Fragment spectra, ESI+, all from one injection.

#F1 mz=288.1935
large: 136.077; 129.103; 120.081; 110.072 [C5H8N3+]; 86.097 [C5H12N+]; 72.083. medium: 253.094; 175.121; 147.113 [C6H15N2O2+]; 143.118 [C7H15N2O+]; 132.104; 130.087 [C6H12NO2+]; 103.056 [C8H7+]; 84.081 [C5H10N+].
Assignment: Likely formula C13H25N3O4 ([M+H]+, ion C13H26N3O4+). RT = 2.5 min.
Ranked candidates for C13H25N3O4 [M+H]+: Gly-Val-Ile, CCC(C)C(NC(=O)C(NC(=O)CN)C(C)C)C(=O)O: 0.09; Gly-Val-Leu, CC(C)CC(NC(=O)C(NC(=O)CN)C(C)C)C(=O)O: 0.07; not listed: 0.84

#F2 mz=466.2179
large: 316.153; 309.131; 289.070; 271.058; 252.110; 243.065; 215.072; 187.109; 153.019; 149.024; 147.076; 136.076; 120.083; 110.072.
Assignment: Low-mass fragments fit 110.072 C5H8N3+. Possible markers: 110.072 (histidine immonium). RT = 2.5 min

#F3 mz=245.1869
large: 86.098 [C5H12N+]. medium: 167.093; 141.102 [C7H13N2O+]; 136.076; 130.086 [C6H12NO2+]; 129.104; 120.080; 110.071; 102.091; 84.083; 69.070 [C5H9+]. small: 195.086; 178.061; 122.070.
Assignment: Likely formula C12H24N2O3 ([M+H]+, ion C12H25N2O3+). Likely class: Carboxylic acids and derivatives. A better scan would help confirm this. RT = 2.5 min

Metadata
Organism: Mus musculus
Mass spectrometer: impact
Method: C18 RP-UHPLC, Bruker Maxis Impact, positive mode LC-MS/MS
